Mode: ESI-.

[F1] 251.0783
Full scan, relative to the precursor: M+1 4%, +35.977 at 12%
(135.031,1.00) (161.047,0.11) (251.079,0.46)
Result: Likely Deoxyinosine, O=c1[nH]cnc2c1ncn2C1CC(O)C(CO)O1 (C10H12N4O4, [M-H]-). Estimated probability 0.75. Retention 729 s.
Fragment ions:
  m/z 135.031 C5H3N4O- (piece *n1cnc2c(=O)[nH]cnc21)
  m/z 161.047 C7H5N4O-
  m/z 251.079 C10H11N4O4- (precursor)
Chance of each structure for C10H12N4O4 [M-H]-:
  0.75 Deoxyinosine, O=c1[nH]cnc2c1ncn2C1CC(O)C(CO)O1
  0.25 not listed

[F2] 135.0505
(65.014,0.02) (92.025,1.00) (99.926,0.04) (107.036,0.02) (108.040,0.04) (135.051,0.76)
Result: Likely Adenine, Nc1nc[nH]c2ncnc1-2 (C5H5N5, [M-H]-). What was isolated is the M+1 isotope of that ion. Estimated probability 0.74. The spectrum may be mixed. Retention 729 s.

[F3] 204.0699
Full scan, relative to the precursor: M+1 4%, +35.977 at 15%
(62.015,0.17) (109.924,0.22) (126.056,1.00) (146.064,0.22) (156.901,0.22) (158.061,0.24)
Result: Tentative formulas, best first: C8H14NO3S- 0.65. Top candidate: [M-H]- of C8H15NO3S. Under C8H14NO3S-: fragment formulas: 146.064 C6H12NOS-, 126.056 C6H8NO2-. Retention 731 s.

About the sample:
Species: Mus musculus
Instrument: Thermo Exactive Plus Orbitrap
Sample metadata: time: 9 h; genotype: wild type; method: HILIC, negative mode; material: bone marrow-derived macrophages; treatment: cystine starvation; chromatography: HILIC; XBridge BEH Amide (150 x 2.1mm, 2.5um)
Project: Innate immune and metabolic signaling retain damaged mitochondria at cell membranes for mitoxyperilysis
